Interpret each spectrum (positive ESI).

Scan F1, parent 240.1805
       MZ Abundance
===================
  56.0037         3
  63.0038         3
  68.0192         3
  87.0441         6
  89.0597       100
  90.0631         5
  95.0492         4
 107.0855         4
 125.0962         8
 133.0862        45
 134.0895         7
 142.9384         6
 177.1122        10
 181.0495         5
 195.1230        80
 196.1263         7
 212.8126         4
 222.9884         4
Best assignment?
Losses from the precursor: C2H7N to 195.1230. [M+NH4]+ of C10H22O5, probably 3,6,9,12-Tetraoxatetradecan-1-ol, CCOCCOCCOCCOCCO. Likely class: Organooxygen compounds. (p = 0.71). It comes off at 0.5 min.
Chance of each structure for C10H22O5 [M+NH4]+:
3,6,9,12-Tetraoxatetradecan-1-ol, CCOCCOCCOCCOCCO, p=71%
something else, p=29%

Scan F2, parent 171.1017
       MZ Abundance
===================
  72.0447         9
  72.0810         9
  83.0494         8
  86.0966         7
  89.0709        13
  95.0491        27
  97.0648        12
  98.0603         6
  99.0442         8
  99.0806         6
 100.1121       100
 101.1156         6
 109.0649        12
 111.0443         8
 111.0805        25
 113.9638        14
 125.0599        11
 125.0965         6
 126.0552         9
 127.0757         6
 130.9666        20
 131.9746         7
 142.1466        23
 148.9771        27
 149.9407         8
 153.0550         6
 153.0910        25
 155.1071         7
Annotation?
Losses from the precursor: H2O to 153.0910, C2H6O to 125.0599, C2H4O2 to 111.0805. C9H15O3+; most likely C9H14O3 as [M+H]+. No structure assigned. Much of the strong signal is not assigned to this ion. It comes off at 0.5 min.

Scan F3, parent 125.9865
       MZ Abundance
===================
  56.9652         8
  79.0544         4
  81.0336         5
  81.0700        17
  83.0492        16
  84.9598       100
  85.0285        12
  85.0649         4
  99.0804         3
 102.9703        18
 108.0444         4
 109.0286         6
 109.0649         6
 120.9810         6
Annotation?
Likely calcium adduct ion: CaC3H4NO2+. (p = 0.65). It comes off at 0.5 min.

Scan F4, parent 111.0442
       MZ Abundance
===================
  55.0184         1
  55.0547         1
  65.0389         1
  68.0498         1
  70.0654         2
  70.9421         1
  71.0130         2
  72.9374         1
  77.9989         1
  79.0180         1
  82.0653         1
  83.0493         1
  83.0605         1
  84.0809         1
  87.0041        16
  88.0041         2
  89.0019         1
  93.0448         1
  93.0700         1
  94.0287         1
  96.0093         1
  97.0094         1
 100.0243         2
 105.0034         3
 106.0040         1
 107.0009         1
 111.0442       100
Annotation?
Small ions: 83.0493 C5H7O+, 79.0180 C5H3O+, 71.0130 C3H3O2+, 65.0389 C5H5+, 55.0547 C4H7+, 55.0184 C3H3O+. It comes off at 0.5 min.

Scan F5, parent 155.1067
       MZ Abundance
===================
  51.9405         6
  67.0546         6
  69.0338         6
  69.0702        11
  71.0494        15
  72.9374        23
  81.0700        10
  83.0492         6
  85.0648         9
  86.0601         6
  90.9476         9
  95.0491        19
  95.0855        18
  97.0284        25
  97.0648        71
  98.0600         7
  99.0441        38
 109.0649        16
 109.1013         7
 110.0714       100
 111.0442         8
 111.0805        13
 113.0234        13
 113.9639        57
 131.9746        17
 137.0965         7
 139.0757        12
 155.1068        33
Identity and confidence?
Losses from the precursor: C2H6O to 109.0649, C4H8 to 99.0441, C2H4O2 to 95.0855. C9H15O2+; most likely C9H14O2 as [M+H]+. No structure assigned. This scan alone may not settle the call. (p = 0.91). It comes off at 0.6 min.
Chance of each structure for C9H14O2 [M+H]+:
4-methyloct-3-ene-2,7-dione, CC(=O)C=C(C)CCC(C)=O, p=6%
3-methyloct-3-ene-2,7-dione, CC(=O)CCC=C(C)C(C)=O, p=5%
something else, p=89%

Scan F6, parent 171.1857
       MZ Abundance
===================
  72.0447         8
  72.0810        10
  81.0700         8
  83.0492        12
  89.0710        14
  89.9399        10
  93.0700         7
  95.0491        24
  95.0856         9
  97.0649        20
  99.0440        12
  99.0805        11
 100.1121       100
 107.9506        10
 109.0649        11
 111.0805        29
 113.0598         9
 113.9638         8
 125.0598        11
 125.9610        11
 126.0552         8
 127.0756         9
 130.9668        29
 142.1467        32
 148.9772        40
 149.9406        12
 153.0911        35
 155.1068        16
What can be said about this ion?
Tentative composition C10H23N2+. This scan alone may not settle the call. Much of the strong signal is not assigned to this ion. It comes off at 0.6 min.

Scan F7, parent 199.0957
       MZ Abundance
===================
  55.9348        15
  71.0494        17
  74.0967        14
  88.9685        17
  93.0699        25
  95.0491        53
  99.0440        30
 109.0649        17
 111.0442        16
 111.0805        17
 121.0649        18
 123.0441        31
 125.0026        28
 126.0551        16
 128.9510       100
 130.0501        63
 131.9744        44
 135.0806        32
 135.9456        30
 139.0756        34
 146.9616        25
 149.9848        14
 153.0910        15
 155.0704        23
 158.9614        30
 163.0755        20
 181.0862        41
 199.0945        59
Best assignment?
Losses from the precursor: H2O to 181.0862, 2 H2O to 163.0755, C2H4O2 to 139.0756, CH2O2 + H2O to 135.0806. Small ions: 155.0704 C8H11O3+, 139.0756 C8H11O2+, 135.0806 C9H11O+, 130.0501 C5H8NO3+, 123.0441 C7H7O2+, 99.0440 C5H7O2+, 95.0491 C6H7O+, 93.0699 C7H9+. It comes off at 0.6 min.

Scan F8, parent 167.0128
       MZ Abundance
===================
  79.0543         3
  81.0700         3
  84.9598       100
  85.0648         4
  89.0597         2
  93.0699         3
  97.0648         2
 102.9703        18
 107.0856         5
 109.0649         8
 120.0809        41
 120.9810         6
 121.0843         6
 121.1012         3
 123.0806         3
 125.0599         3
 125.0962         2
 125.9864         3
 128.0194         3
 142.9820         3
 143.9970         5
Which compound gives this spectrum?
Likely calcium adduct ion: CaC5H7N2O2+. (p = 0.54). It comes off at 0.6 min.

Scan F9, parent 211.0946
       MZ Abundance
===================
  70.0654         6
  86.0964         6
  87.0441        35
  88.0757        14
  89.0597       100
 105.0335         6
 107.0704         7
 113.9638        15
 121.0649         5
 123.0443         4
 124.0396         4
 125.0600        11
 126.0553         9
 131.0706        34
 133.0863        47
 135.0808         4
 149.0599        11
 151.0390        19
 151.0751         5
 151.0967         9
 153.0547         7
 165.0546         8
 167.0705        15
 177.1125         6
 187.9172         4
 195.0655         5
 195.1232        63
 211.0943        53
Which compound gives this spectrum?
Tentative composition C9H16NaO4+. This ion alone may not settle the call. (p = 0.83). It comes off at 0.6 min.

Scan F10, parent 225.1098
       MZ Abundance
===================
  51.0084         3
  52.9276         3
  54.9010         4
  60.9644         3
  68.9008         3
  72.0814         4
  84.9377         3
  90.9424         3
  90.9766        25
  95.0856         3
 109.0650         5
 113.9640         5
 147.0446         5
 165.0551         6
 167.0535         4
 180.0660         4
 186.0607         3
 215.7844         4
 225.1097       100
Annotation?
Tentative composition C10H18NaO4+. This ion alone may not settle the call. It comes off at 0.7 min.

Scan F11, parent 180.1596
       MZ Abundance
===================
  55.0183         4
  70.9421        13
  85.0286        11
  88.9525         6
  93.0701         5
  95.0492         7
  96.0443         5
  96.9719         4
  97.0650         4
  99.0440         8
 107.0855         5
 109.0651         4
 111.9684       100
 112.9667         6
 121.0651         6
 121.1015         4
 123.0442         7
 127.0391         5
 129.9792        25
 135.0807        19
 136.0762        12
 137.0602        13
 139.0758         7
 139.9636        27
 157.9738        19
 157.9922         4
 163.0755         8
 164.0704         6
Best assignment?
No confident match or formula. It comes off at 0.7 min.

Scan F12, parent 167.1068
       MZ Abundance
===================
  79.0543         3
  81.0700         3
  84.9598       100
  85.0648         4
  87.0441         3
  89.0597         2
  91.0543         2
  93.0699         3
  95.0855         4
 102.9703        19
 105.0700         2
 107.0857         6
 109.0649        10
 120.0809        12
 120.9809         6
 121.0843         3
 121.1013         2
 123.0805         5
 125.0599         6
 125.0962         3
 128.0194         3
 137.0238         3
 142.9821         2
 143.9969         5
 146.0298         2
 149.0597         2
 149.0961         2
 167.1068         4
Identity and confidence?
Small ions: 125.0599 C7H9O2+, 120.0809 C8H10N+, 109.0649 C7H9O+, 107.0857 C8H11+. It comes off at 0.7 min.

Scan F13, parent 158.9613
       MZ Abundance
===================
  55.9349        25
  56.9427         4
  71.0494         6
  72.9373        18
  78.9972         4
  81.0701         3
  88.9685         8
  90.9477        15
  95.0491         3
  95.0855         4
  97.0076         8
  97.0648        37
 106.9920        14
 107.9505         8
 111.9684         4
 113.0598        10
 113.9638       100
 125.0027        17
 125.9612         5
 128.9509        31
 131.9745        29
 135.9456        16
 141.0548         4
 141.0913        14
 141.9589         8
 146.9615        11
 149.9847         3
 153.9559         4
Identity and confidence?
Likely inorganic or metal-containing ion. (p = 0.80). It comes off at 0.7 min.

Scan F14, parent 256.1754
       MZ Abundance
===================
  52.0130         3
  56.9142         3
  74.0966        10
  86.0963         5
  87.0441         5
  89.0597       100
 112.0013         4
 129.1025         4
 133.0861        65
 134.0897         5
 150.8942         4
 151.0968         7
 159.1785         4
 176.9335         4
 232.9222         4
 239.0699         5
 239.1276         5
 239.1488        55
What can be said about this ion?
Losses from the precursor: NH3 to 239.1488. [M+NH4]+ of C10H22O6, probably pentaethylene glycol, OCCOCCOCCOCCOCCO. Likely class: Organooxygen compounds. (p = 0.89). It comes off at 0.8 min.
Chance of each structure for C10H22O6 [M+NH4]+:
pentaethylene glycol, OCCOCCOCCOCCOCCO, p=89%
something else, p=11%

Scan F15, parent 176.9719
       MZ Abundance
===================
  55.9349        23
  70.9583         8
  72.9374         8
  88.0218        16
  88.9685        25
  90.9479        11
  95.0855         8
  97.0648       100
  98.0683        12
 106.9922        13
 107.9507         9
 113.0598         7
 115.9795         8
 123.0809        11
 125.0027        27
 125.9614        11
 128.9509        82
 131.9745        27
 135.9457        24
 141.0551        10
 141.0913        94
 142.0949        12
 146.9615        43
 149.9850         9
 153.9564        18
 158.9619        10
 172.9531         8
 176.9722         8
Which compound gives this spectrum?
Likely inorganic or metal-containing ion. (p = 0.80). It comes off at 0.8 min.

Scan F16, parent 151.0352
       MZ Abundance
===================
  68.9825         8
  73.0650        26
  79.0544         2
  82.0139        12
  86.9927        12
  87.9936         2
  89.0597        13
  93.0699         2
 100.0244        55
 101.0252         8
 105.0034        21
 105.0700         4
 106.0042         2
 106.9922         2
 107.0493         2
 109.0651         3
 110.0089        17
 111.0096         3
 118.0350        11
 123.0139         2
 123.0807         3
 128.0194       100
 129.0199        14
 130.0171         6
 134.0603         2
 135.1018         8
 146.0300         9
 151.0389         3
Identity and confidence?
Likely magnesium adduct ion: MgC5H7N2O2+. (p = 0.79). It comes off at 0.8 min.

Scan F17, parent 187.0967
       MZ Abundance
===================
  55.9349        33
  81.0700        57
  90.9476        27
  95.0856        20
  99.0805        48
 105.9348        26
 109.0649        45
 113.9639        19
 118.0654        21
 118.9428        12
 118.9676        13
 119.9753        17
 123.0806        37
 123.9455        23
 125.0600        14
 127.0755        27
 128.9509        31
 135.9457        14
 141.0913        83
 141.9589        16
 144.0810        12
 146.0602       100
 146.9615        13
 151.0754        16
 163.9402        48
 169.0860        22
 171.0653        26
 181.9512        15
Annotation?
Losses from the precursor: H2O to 169.0860, CH2O2 to 141.0913, C2H4O2 to 127.0755, CH2O2 + H2O to 123.0806. C9H15O4+; most likely C9H14O4 as [M+H]+. No structure assigned. Much of the strong signal is not assigned to this ion. It comes off at 0.8 min.

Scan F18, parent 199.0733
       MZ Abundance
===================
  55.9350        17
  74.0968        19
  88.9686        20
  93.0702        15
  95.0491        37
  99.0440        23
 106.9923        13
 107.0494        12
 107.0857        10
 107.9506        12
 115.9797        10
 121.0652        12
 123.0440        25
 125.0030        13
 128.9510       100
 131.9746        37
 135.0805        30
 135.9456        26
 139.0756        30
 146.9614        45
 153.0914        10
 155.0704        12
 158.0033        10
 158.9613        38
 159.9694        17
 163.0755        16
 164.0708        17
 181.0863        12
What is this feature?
Likely calcium adduct ion: CaC5H16N2O2Na+. (p = 0.73). It comes off at 0.8 min.

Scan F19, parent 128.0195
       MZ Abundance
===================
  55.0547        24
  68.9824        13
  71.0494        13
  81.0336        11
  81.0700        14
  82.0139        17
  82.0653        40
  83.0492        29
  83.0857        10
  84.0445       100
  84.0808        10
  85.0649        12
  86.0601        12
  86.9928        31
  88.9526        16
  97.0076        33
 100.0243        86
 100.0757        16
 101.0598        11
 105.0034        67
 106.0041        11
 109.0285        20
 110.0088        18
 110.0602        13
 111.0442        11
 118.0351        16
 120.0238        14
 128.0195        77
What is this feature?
Likely magnesium adduct ion: MgC3H6NO3+. (p = 0.79). It comes off at 0.9 min.

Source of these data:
Organism or sample type: Homo sapiens
Instrument: Q Exactive
Study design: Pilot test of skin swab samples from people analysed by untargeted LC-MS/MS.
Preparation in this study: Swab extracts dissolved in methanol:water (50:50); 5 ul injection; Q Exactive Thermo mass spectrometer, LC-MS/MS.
Extract: methanol:water (50:50)
Material: skin swab
Method: Q Exactive, LC-MS/MS
Data set: CMI Loreal pilot swab samples test
Tags: skin
MassIVE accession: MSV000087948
